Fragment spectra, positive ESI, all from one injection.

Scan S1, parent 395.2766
>20%	72.0815 [C4H10N+]; 395.2765 [C19H35N6O3+ (precursor)]; 99.0921 [C5H11N2+]; 86.0970 [C5H12N+]
5-20%	141.1134 [C6H13N4+]; 353.2548 [C18H33N4O3+]; 82.0657 [C5H8N+]; 128.1071 [C7H14NO+]; 98.0843; 70.0658 [C4H8N+]; 198.1602 [C10H20N3O+]; 120.0810 [C8H10N+]; 153.1387 [C9H17N2+]; 181.1334 [C10H17N2O+]; 84.0814 [C5H10N+]
<5%	156.1020 [C8H14NO2+]; 255.1704; 116.0708
ID: Tentative composition C19H35N6O3+. This ion alone may not settle the call. Confidence 0.51. Retention 7.9 min.

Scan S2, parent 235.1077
>20%	120.0810 [C8H10N+]; 235.1072 [C12H15N2O3+ (precursor)]; 207.1127 [C11H15N2O2+]
5-20%	162.0913 [C10H12NO+]; 193.1336; 144.0808 [C10H10N+]; 87.0558 [C3H7N2O+]; 173.1073 [C11H13N2+]; 206.0812 [C11H12NO3+]; 91.0547 [C7H7+]; 189.1022 [C11H13N2O+]
<5%	160.0757 [C10H10NO+]; 84.0813; 114.0426; 187.0866; 105.0702; 103.0545; 217.0972
ID: Tentatively CYCLO(-PHE-SER), O=C1NC(Cc2ccccc2)C(=O)NC1CO or a related isomer (C12H14N2O3, [M+H]+). Confidence 0.60. Retention 7.9 min.
Candidates, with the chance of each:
  CYCLO(-PHE-SER), O=C1NC(Cc2ccccc2)C(=O)NC1CO as [M+H]+ (0.60)
  Ser-phe, NC(CO)C(=O)NC(Cc1ccccc1)C(=O)O as [M+H-H2O]+ (0.06)
  other (0.34)

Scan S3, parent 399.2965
>20%	86.0969 [C5H12N+]; 113.1076 [C6H13N2+]; 96.0812 [C6H10N+]; 381.2859 [C20H37N4O3+]
5-20%	181.1698 [C11H21N2+]; 114.0916 [C6H12NO+]; 128.1071 [C7H14NO+]; 226.1912 [C12H24N3O+]; 72.0814 [C4H10N+]
<5%	116.0708; 112.0998; 171.1127; 269.1858; 209.1648; 70.0658; 229.1546; 143.1179; 156.1021
ID: Tentatively CC(=O)NC(CC(C)C)C(=O)NC(CC(C)C)C(=O)NC(C=O)CCCCN or a related isomer (C20H38N4O4, [M+H]+). Confidence 0.51. Retention 7.9 min.
Candidates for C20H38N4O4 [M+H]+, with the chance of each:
  CC(=O)NC(CC(C)C)C(=O)NC(CC(C)C)C(=O)NC(C=O)CCCCN (0.36)
  CCC(C)C(NC(=O)C(CC(C)C)NC(C)=O)C(=O)NC(C=O)CCCCN (0.04)
  other (0.60)

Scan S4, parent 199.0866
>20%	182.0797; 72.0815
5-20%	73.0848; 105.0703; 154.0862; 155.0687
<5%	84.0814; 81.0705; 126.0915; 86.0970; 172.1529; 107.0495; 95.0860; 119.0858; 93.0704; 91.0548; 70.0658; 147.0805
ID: Composition C12H11N2O+; not identified further. A better scan would help confirm this. Much of the strong signal is not assigned to this ion. Retention 7.9 min.

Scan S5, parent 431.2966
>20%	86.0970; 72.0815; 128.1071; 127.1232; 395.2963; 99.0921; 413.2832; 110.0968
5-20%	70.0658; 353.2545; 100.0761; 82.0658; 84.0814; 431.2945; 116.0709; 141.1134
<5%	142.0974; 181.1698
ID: Fragments with one fitting formula: 141.1134 C6H13N4+, 128.1071 C7H14NO+, 127.1232 C7H15N2+, 116.0709 C5H10NO2+, 110.0968 C7H12N+, 100.0761 C5H10NO+, 99.0921 C5H11N2+, 86.0970 C5H12N+, 84.0814 C5H10N+, 82.0658 C5H8N+. Retention 7.9 min.

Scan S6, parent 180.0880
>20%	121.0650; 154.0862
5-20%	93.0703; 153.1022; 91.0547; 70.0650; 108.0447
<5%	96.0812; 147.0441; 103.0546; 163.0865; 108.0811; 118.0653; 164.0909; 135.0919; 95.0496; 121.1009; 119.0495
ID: Tentative composition C7H10N5O+. This ion alone may not settle the call. Much of the strong signal is not assigned to this ion. Retention 8.0 min.

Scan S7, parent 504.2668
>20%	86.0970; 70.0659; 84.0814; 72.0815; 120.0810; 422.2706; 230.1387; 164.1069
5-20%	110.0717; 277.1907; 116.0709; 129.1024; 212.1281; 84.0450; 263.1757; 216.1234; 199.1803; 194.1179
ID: Fragments with one fitting formula: 164.1069 C10H14NO+, 129.1024 C6H13N2O+, 120.0810 C8H10N+, 116.0709 C5H10NO2+, 110.0717 C5H8N3+, 86.0970 C5H12N+, 84.0814 C5H10N+, 84.0450 C4H6NO+. Retention 8.0 min.

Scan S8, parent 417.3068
>20%	86.0970 [C5H12N+]; 113.1076 [C6H13N2+]; 381.2859 [C20H37N4O3+]; 96.0812 [C6H10N+]
5-20%	181.1699 [C11H21N2+]; 128.1071 [C7H14NO+]; 226.1914 [C12H24N3O+]; 70.0658 [C4H8N+]; 114.0916 [C6H12NO+]; 127.0867 [C6H11N2O+]
<5%	155.0815 [C7H11N2O2+]; 209.1648; 112.0998; 269.1859; 120.0810; 111.0920; 72.0814; 156.1021
ID: Tentative composition C20H41N4O5+. This ion alone may not settle the call. Confidence 0.73. Retention 8.0 min.

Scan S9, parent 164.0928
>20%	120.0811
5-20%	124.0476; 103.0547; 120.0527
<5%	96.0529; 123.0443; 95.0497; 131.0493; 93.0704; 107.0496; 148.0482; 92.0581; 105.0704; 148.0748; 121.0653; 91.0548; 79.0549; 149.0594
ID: Fragments with one fitting formula: 120.0811 C8H10N+. Retention 8.0 min.

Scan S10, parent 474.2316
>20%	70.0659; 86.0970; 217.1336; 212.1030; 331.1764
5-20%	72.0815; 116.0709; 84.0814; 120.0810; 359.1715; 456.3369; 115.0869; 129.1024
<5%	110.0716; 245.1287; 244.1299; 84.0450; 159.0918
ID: Fragments with one fitting formula: 129.1024 C6H13N2O+, 120.0810 C8H10N+, 116.0709 C5H10NO2+, 115.0869 C5H11N2O+, 86.0970 C5H12N+, 84.0814 C5H10N+. Retention 8.0 min.

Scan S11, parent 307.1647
>20%	86.0970 [C5H12N+]; 96.0449 [C5H6NO+]; 84.0814 [C5H10N+]; 277.0931; 70.0659 [C4H8N+]; 136.0758 [C8H10NO+]; 161.1074 [C10H13N2+]; 196.0967 [C10H14NO3+]; 164.0343 [C8H6NO3+]; 162.1112; 120.0811 [C8H10N+]; 263.1962; 119.0495 [C8H7O+]; 72.0815 [C4H10N+]
5-20%	163.1141; 116.0710 [C5H10NO2+]; 120.0578 [C8H8O+•]; 259.0831
ID: Tentative composition C16H23N2O4+. The call may need more than this one scan. Confidence 0.63. Retention 8.0 min.

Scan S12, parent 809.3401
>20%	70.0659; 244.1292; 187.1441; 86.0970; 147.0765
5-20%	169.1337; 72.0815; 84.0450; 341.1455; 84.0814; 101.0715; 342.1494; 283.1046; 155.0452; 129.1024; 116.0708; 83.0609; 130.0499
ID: Fragments with one fitting formula: 169.1337 C9H17N2O+, 155.0452 C6H7N2O3+, 147.0765 C5H11N2O3+, 130.0499 C5H8NO3+, 129.1024 C6H13N2O+, 116.0708 C5H10NO2+, 101.0715 C4H9N2O+, 86.0970 C5H12N+, 83.0609 C4H7N2+. Retention 8.1 min.

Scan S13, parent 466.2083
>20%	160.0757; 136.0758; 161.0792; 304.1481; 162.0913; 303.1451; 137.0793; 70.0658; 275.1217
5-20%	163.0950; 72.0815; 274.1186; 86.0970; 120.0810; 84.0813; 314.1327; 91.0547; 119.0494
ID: Fragments with one fitting formula: 162.0913 C10H12NO+, 136.0758 C8H10NO+, 120.0810 C8H10N+, 91.0547 C7H7+, 86.0970 C5H12N+, 84.0813 C5H10N+. Retention 8.1 min.

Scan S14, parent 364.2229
>20%	72.0814 [C4H10N+]; 171.1492 [C9H19N2O+]; 172.1528; 73.0847
5-20%	110.0716 [C5H8N3+]; 120.0810 [C8H10N+]; 200.1476; 199.1441 [C10H19N2O2+]; 121.0844; 70.0658 [C4H8N+]; 86.0970 [C5H12N+]; 222.1238 [C11H16N3O2+]; 116.0709 [C5H10NO2+]; 84.0814 [C5H10N+]
<5%	147.0916 [C9H11N2+]; 166.0863 [C9H12NO2+]; 220.1526; 167.0901
ID: Tentatively Val-Val-Phe, CC(C)C(N)C(=O)NC(C(=O)NC(Cc1ccccc1)C(=O)O)C(C)C or a related isomer (C19H29N3O4, [M+H]+). Confidence 0.51. Retention 8.1 min.
Candidates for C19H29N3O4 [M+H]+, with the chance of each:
  Val-Val-Phe, CC(C)C(N)C(=O)NC(C(=O)NC(Cc1ccccc1)C(=O)O)C(C)C (0.18)
  other (0.82)

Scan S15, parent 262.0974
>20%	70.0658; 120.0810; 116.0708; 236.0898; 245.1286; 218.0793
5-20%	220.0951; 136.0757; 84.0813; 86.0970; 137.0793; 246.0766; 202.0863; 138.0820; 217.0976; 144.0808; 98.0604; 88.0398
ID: Fragments with one fitting formula: 144.0808 C10H10N+, 136.0757 C8H10NO+, 120.0810 C8H10N+, 116.0708 C5H10NO2+, 98.0604 C5H8NO+, 88.0398 C3H6NO2+, 86.0970 C5H12N+, 84.0813 C5H10N+. Retention 8.1 min.

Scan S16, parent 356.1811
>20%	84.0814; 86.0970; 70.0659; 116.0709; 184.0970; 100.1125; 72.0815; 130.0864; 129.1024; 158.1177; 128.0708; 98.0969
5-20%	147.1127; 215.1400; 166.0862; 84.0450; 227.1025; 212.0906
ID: Fragments with one fitting formula: 158.1177 C8H16NO2+, 147.1127 C6H15N2O2+, 130.0864 C6H12NO2+, 129.1024 C6H13N2O+, 128.0708 C6H10NO2+, 116.0709 C5H10NO2+, 100.1125 C6H14N+, 98.0969 C6H12N+, 86.0970 C5H12N+, 84.0814 C5H10N+, 84.0450 C4H6NO+. Retention 8.1 min.

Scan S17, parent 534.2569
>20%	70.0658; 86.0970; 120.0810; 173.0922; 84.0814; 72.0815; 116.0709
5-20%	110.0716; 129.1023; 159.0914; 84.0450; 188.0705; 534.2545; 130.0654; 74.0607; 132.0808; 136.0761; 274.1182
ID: Fragments with one fitting formula: 173.0922 C7H13N2O3+, 136.0761 C8H10NO+, 132.0808 C9H10N+, 130.0654 C9H8N+, 129.1023 C6H13N2O+, 120.0810 C8H10N+, 116.0709 C5H10NO2+, 110.0716 C5H8N3+, 86.0970 C5H12N+, 84.0814 C5H10N+, 84.0450 C4H6NO+. Retention 8.1 min.

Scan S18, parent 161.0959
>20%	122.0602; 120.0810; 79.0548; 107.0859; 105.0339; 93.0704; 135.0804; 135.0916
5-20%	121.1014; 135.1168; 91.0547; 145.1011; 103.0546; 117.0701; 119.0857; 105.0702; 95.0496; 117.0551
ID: Mass differences fit C2H2O to 119.0857, C4H8 to 105.0339. Fragments with one fitting formula: 145.1011 C11H13+, 135.0804 C9H11O+, 121.1014 C9H13+, 120.0810 C8H10N+, 119.0857 C9H11+, 117.0701 C9H9+, 107.0859 C8H11+, 105.0702 C8H9+, 103.0546 C8H7+, 95.0496 C6H7O+, 93.0704 C7H9+, 91.0547 C7H7+, 79.0548 C6H7+. Retention 8.1 min.

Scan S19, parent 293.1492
>20%	120.0810 [C8H10N+]; 249.1231 [C13H17N2O3+]; 132.0809 [C9H10N+]; 166.0863 [C9H12NO2+]; 231.1127 [C13H15N2O2+]; 84.0450 [C4H6NO+]; 147.0916 [C9H11N2+]
5-20%	86.0970 [C5H12N+]; 84.0813 [C5H10N+]; 70.0658 [C4H8N+]; 148.0954; 203.1181 [C12H15N2O+]; 136.0758 [C8H10NO+]; 94.0656 [C6H8N+]; 186.0914 [C12H12NO+]; 178.0862 [C10H12NO2+]; 91.0547 [C7H7+]; 149.0985
ID: C15H21N2O4+; most likely C15H20N2O4 as [M+H]+. No structure assigned. Class: Carboxylic acids and derivatives. Confidence 0.83. Retention 8.1 min.

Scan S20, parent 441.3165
>20%	86.0969 [C5H12N+]; 229.1545 [C11H21N2O3+]; 70.0658 [C4H8N+]; 99.0920 [C5H11N2+]; 423.3074 [C21H39N6O3+]; 441.3179 [C21H41N6O4+ (precursor)]
5-20%	72.0814 [C4H10N+]; 100.0760 [C5H10NO+]; 381.2856 [C20H37N4O3+]; 142.1225 [C8H16NO+]; 185.1647 [C10H21N2O+]; 82.0657 [C5H8N+]; 141.1134 [C6H13N4+]; 98.0842
<5%	142.0976 [C6H12N3O+]; 156.1382 [C9H18NO+]; 212.1756; 184.1332
ID: [M+H]+ of C21H40N6O4; probably Leupeptin Pr-LL, CCC(=O)NC(CC(C)C)C(=O)NC(CC(C)C)C(=O)NC(C=O)CCCNC(=N)N or a near isomer. Class: Carboxylic acids and derivatives. Confidence 0.85. Retention 8.1 min.

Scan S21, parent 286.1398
>20%	130.0500 [C5H8NO3+]; 229.0971; 147.0763 [C5H11N2O3+]; 156.0808 [C11H10N+]; 84.0450 [C4H6NO+]; 114.0916 [C6H12NO+]; 86.0970 [C5H12N+]; 215.1179; 183.0917; 72.0815 [C4H10N+]
5-20%	168.0807; 170.0964; 70.0658 [C4H8N+]; 120.0810 [C8H10N+]; 84.0813 [C5H10N+]; 101.0714 [C4H9N2O+]; 270.1456; 271.1073
ID: C12H20N3O5+; most likely C12H19N3O5 as [M+H]+. No structure assigned. A better scan would help confirm this. Confidence 0.72. Retention 8.1 min.

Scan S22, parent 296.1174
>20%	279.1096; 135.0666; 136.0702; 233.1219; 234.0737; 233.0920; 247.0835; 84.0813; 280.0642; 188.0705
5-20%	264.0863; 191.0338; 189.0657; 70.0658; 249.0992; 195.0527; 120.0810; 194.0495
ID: Fragments with one fitting formula: 135.0666 C6H7N4+, 120.0810 C8H10N+, 84.0813 C5H10N+. Retention 8.2 min.

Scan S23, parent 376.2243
>20%	243.0876; 70.0658 [C4H8N+]; 172.0869 [C10H10N3+]; 120.0810 [C8H10N+]; 216.0770 [C11H10N3O2+]
5-20%	86.0970 [C5H12N+]; 230.1581; 229.1546 [C11H21N2O3+]; 71.0691; 116.0708 [C5H10NO2+]; 84.0813 [C5H10N+]; 121.0844; 99.0445 [C5H7O2+]; 218.1388 [C10H20NO4+]; 218.0922 [C11H12N3O2+]; 136.0757 [C8H10NO+]; 359.1313; 81.0340 [C5H5O+]
ID: Tentative composition C20H30N3O4+. A better scan would help confirm this. Confidence 0.61. Retention 8.2 min.
Candidates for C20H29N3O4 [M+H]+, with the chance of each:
  Ile-Phe-Pro, CCC(C)C(N)C(=O)NC(Cc1ccccc1)C(=O)N1CCCC1C(=O)O (0.10)
  Leu-Phe-Pro, CC(C)CC(N)C(=O)NC(Cc1ccccc1)C(=O)N1CCCC1C(=O)O (0.05)
  Phe-Ile-Pro, CCC(C)C(NC(=O)C(N)Cc1ccccc1)C(=O)N1CCCC1C(=O)O (0.03)
  other (0.82)

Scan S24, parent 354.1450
>20%	70.0658 [C4H8N+]; 84.0814 [C5H10N+]; 86.0970 [C5H12N+]; 116.0709 [C5H10NO2+]; 162.0765 [C6H12NO4+]; 120.0811 [C8H10N+]; 72.0814 [C4H10N+]; 151.0864 [C8H11N2O+]; 207.1126 [C11H15N2O2+]; 150.0552 [C8H8NO2+]; 130.0865 [C6H12NO2+]; 130.0652 [C9H8N+]; 88.0398 [C3H6NO2+]; 110.0717 [C5H8N3+]; 152.0707 [C8H10NO2+]; 192.0322; 161.1075 [C10H13N2+]
5-20%	338.1345
ID: Tentative composition C19H20N3O4+. This ion alone may not settle the call. Confidence 0.63. Retention 8.2 min.

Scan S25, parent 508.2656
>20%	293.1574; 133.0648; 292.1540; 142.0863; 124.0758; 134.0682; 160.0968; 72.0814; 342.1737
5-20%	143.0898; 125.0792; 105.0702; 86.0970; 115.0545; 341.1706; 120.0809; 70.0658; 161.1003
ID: Fragments with one fitting formula: 160.0968 C7H14NO3+, 142.0863 C7H12NO2+, 124.0758 C7H10NO+, 120.0809 C8H10N+, 115.0545 C9H7+, 105.0702 C8H9+, 86.0970 C5H12N+. Retention 8.2 min.

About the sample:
Organism: Streptomyces cattleya
Instrument: Q Exactive
This injection: genotype: wild type; extract: methanol; medium: R5A
Project: Comparative genomics metabolomics analysis of Streptomyces species
Repository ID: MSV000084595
